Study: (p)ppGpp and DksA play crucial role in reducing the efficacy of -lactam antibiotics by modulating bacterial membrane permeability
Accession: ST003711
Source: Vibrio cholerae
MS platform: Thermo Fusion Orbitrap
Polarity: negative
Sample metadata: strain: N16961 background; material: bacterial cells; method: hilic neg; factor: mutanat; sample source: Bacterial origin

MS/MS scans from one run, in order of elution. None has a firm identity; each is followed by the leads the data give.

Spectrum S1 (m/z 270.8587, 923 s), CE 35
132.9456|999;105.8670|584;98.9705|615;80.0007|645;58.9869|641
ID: Likely inorganic or metal-containing ion. (p = 0.65)

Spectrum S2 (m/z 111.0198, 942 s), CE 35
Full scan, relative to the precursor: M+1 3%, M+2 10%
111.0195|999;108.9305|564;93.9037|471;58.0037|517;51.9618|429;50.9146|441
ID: Likely inorganic or metal-containing ion. (p = 0.65)

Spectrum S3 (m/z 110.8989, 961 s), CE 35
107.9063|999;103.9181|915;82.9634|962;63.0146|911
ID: Likely inorganic or metal-containing ion. (p = 0.65) The spectrum may be mixed.

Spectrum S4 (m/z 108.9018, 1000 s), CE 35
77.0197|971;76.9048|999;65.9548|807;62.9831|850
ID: Likely inorganic or metal-containing ion. (p = 0.65)

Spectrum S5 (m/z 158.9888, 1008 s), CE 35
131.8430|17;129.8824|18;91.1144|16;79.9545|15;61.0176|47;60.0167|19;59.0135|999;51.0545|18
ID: Formula candidates: C3H8ClO3S-, score 0.09. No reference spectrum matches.

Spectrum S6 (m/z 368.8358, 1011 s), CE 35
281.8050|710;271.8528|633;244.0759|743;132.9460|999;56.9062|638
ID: Likely inorganic or metal-containing ion. (p = 0.65)

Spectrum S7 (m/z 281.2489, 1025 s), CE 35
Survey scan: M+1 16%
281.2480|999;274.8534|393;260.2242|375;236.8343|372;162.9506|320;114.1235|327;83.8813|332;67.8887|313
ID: Tentative composition C18H33O2-. Some main peaks are unassigned, so the spectrum may be mixed.

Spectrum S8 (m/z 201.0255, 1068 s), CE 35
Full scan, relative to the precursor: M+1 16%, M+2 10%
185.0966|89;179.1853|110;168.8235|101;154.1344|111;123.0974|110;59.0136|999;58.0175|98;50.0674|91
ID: Formula: undetermined. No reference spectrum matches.

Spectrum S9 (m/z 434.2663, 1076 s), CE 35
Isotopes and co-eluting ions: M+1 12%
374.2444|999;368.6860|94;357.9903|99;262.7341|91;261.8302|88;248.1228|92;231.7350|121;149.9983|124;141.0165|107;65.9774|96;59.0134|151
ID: Ion C23H36N3O5-, likely [M+CH3COO]- of C21H33N3O3; structure open. Likely class: Benzene and substituted derivatives. This scan alone may not settle the call. (p = 0.73).
Chance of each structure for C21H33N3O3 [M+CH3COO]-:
- 0.35 CC(C)(C)C(=O)Nc1cc(NC(=O)C(C)(C)C)cc(NC(=O)C(C)(C)C)c1
- 0.03 N-[3,5-bis(3-methylbutanoylamino)phenyl]-3-methylbutanamide, CC(C)CC(=O)Nc1cc(NC(=O)CC(C)C)cc(NC(=O)CC(C)C)c1
- 0.62 other
Peaks:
- 59.0134 = C2H3O2-
- 141.0165 = C4H3N3O3-•
- 374.2444 = C21H32N3O3- loss of C2H4O2

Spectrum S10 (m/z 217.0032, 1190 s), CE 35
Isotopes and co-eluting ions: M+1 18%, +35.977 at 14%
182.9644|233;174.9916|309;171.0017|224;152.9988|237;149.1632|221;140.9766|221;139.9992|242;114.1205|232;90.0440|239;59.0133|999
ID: Mass differences fit C2H2O to 174.9916. Formula: undetermined. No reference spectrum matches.

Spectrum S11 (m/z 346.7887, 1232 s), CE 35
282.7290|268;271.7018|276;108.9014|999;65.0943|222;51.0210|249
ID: Likely inorganic or metal-containing ion. (p = 0.65) The spectrum may be mixed.

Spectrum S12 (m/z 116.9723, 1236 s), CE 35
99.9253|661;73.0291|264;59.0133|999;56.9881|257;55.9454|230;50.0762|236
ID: Formula: undetermined. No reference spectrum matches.

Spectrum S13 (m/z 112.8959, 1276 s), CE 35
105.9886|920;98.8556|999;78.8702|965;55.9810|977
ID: Likely inorganic or metal-containing ion. (p = 0.65) The spectrum may be mixed.

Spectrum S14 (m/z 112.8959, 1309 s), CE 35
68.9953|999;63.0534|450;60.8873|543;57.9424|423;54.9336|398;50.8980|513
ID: Likely inorganic or metal-containing ion. (p = 0.65) The spectrum may be mixed.

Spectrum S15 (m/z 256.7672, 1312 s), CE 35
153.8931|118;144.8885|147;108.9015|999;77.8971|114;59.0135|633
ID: Likely inorganic or metal-containing ion. (p = 0.65) The spectrum may be mixed.

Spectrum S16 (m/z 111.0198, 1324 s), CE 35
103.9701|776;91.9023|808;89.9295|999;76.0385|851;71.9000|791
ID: Likely inorganic or metal-containing ion. (p = 0.65) The spectrum may be mixed.

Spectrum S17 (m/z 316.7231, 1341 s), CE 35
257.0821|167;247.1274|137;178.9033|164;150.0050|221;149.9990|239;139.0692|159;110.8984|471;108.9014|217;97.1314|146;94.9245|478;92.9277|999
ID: Likely inorganic or metal-containing ion. (p = 0.80)
